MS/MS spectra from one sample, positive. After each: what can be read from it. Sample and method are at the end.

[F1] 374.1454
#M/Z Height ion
145.0284 13.39 C9H5O2+
177.0546 100.00 C10H9O3+ loss of C6H15NO6
195.0652 41.82 C10H11O4+ loss of C6H13NO5
302.1290 5.14
Interpretation: [M+NH4]+ of C16H20O9; a weak lead is COc1cc(C=CC(=O)O)ccc1OC1OC(CO)C(O)C(O)C1O or something close to it. Confidence 0.60. It comes off at 1.9 min.
Chance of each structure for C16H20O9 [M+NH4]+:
COc1cc(C=CC(=O)O)ccc1OC1OC(CO)C(O)C(O)C1O, p=0.60
Feruloyl Hexoside, COc1cc(C=CC(=O)OC2OC(CO)C(O)C(O)C2O)ccc1O, p=0.12
none of these, p=0.28

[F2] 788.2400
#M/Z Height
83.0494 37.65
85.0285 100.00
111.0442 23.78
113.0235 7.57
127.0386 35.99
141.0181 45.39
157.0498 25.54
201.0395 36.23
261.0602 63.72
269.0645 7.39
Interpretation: Low-mass fragments fit 157.0498 C7H9O4+, 141.0181 C6H5O4+, 127.0386 C6H7O3+, 113.0235 C5H5O3+, 111.0442 C6H7O2+, 85.0285 C4H5O2+, 83.0494 C5H7O+. It comes off at 2.2 min.

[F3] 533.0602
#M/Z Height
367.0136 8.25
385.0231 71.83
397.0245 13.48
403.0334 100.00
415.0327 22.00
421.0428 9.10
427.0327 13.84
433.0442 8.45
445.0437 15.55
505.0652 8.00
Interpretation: Formula candidates: C14H22NaO20+, score 0.30; C20H21O15S+, score 0.11. It comes off at 2.3 min.

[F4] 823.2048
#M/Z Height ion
89.9903 5.26
144.8902 4.80
207.0658 6.32 C11H11O4+
367.7483 5.61
419.0760 10.23 C23H15O8+
437.0875 38.23 C23H17O9+
455.0961 8.29
467.0923 11.55
649.6955 6.09
823.2025 100.00 precursor
Interpretation: [M+Na]+ of C38H40O19; a weak lead is 6'''-O-Sinapoylsaponarin, COc1cc(C=CC(=O)OCC2OC(Oc3cc4oc(-c5ccc(O)cc5)cc(=O)c4c(O)c3C3OC(CO)C(O)C(O)C3O)C(O)C(O)C2O)cc(OC)c1O or something close to it. Confidence 0.52. It comes off at 2.6 min.
Chance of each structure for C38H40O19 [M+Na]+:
6'''-O-Sinapoylsaponarin, COc1cc(C=CC(=O)OCC2OC(Oc3cc4oc(-c5ccc(O)cc5)cc(=O)c4c(O)c3C3OC(CO)C(O)C(O)C3O)C(O)C(O)C2O)cc(OC)c1O, p=0.31
2''-O-(6-sinapoylglucosyl)isovitexin, COc1cc(C=CC(=O)OCC2OC(OC3C(c4c(O)cc5oc(-c6ccc(O)cc6)cc(=O)c5c4O)OC(CO)C(O)C3O)C(O)C(O)C2O)cc(OC)c1O, p=0.12
none of these, p=0.57

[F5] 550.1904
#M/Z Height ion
119.0492 6.26 C8H7O+
121.0285 46.00 C7H5O2+
147.0439 4.70 C9H7O2+
165.0547 6.55 C9H9O3+
175.0392 38.18 C10H7O3+
182.0815 36.43 C9H12NO3+
200.8641 3.88
207.0654 100.00 C11H11O4+
351.1077 4.58 C17H19O8+ loss of C9H13NO4
369.1188 5.14 C17H21O9+ loss of C9H11NO3
Interpretation: Ion C26H32NO12+, likely [M+H]+ of C26H31NO12; structure open. Confidence 0.81. It comes off at 2.6 min.

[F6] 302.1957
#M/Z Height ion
84.0443 22.97 C4H6NO+
100.0395 12.66 C4H6NO2+
102.0551 17.36 C4H8NO2+
126.0550 10.08 C6H8NO2+ loss of C9H20O3
154.0499 17.98 C7H8NO3+ loss of C8H20O2
156.1022 9.56 C8H14NO2+ loss of C7H14O3
158.1176 100.00 C8H16NO2+ loss of C7H12O3
228.1229 67.14 C11H18NO4+ loss of C4H10O
274.2020 13.93 C14H28NO4+ loss of CO
Interpretation: Ion C15H28NO5+, likely [M+H]+ of C15H27NO5; structure open. Confidence 0.88. It comes off at 4.7 min.

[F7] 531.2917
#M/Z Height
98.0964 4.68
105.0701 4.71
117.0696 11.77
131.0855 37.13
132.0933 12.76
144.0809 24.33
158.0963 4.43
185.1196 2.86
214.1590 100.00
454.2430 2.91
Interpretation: Formula candidates: C25H43N2O10+, score 0.58. Assuming C25H43N2O10+: assigned ions: 214.1590 C15H20N+, 158.0963 C11H12N+, 144.0809 C10H10N+, 131.0855 C10H11+, 117.0696 C9H9+, 105.0701 C8H9+, 98.0964 C6H12N+. It comes off at 4.7 min.

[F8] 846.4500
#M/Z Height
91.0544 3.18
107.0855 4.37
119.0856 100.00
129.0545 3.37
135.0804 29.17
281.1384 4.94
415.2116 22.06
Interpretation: Low-mass fragments fit 135.0804 C9H11O+, 119.0856 C9H11+. It comes off at 4.8 min.

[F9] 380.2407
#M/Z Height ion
86.9535 2.28
89.0597 14.09
133.0858 5.10
173.1196 2.72 C12H15N+•
195.1231 27.00 C8H19O5+ loss of C11H16NNa
207.0832 2.43
215.9335 2.49
265.0180 2.26
268.1155 12.25 C11H19NNaO5+ loss of C8H16
380.2408 100.00 precursor
Interpretation: Ion formula probably C19H35NNaO5+. Confidence 0.56. It comes off at 5.3 min.

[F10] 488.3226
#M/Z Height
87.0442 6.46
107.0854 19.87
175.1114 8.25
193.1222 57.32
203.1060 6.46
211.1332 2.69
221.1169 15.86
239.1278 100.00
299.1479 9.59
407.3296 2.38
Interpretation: Formula candidates: C25H46NO8+, score 0.60. Assuming C25H46NO8+: main product ions: 299.1479 C15H23O6+, 239.1278 C13H19O4+, 221.1169 C13H17O3+, 203.1060 C13H15O2+, 193.1222 C12H17O2+, 175.1114 C12H15O+, 107.0854 C8H11+, 87.0442 C4H7O2+. It comes off at 5.4 min.

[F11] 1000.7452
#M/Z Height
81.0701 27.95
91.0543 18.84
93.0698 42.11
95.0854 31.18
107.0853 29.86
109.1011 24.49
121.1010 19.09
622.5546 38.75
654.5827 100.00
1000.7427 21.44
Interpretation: Low-mass fragments fit 121.1010 C9H13+, 109.1011 C8H13+, 107.0853 C8H11+, 95.0854 C7H11+, 93.0698 C7H9+, 91.0543 C7H7+, 81.0701 C6H9+. It comes off at 5.4 min.

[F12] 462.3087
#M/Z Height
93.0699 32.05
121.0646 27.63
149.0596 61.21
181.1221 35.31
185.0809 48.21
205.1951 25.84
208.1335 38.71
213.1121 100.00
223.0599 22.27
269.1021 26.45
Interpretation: Low-mass fragments fit 121.0646 C8H9O+, 93.0699 C7H9+. It comes off at 5.5 min.

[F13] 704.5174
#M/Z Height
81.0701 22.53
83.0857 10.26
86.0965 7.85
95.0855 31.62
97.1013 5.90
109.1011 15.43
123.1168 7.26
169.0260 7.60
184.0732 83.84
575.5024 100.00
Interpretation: Low-mass fragments fit 123.1168 C9H15+, 109.1011 C8H13+, 97.1013 C7H13+, 95.0855 C7H11+, 86.0965 C5H12N+, 83.0857 C6H11+, 81.0701 C6H9+. It comes off at 5.5 min.

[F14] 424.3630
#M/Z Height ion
85.1013 18.62 C6H13+
89.0598 100.00
133.0860 69.14
151.0973 3.92
177.1124 7.98
239.1488 25.46 C10H23O6+ loss of C12H27N
407.3374 27.05 C22H47O6+ loss of NH3
Interpretation: [M+NH4]+ of C22H46O6; probably Laureth-5, CCCCCCCCCCCCOCCOCCOCCOCCOCCO or a near isomer. Confidence 0.81. It comes off at 5.5 min.
Chance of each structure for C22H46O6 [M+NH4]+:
Laureth-5, CCCCCCCCCCCCOCCOCCOCCOCCOCCO, p=0.81
none of these, p=0.19

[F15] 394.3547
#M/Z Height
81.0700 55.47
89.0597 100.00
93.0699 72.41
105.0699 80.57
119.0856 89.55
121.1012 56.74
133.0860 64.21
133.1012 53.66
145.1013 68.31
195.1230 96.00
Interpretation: Low-mass fragments fit 145.1013 C11H13+, 133.1012 C10H13+, 133.0860 C6H13O3+, 121.1012 C9H13+, 119.0856 C9H11+, 105.0699 C8H9+, 93.0699 C7H9+, 89.0597 C4H9O2+, 81.0700 C6H9+. It comes off at 5.5 min.

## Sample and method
Organism or sample type: Cucumis melo
Mass spectrometer: q-exactive
This injection: treatment: seed bacterization with Bacillus subtilis 3610; material: leaf; time: 45 days plant
Dataset: Bacterized plants 2 - control and 3610
Keywords: Bacillus, melon
Accession: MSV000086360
